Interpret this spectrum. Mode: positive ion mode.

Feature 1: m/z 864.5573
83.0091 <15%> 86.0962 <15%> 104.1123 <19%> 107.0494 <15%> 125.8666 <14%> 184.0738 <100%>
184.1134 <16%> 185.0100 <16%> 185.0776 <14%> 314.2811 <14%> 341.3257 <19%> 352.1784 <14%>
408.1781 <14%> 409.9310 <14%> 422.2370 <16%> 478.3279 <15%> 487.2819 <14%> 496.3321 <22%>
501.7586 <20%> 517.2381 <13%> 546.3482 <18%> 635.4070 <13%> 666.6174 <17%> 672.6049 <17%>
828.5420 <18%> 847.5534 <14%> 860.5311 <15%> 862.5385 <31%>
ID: Best ion formula, uncertain: C44H83NO13P+. This ion alone may not settle the call. RT = 7.5 min

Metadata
Sample origin: Mus musculus
Acquired on: maXis
Extract: methanol-water (1:1)
Method: extraction methanol-water (1:1); C18 positive ESI
Sex: female
Genotype: germ free
Health: healthy
Project: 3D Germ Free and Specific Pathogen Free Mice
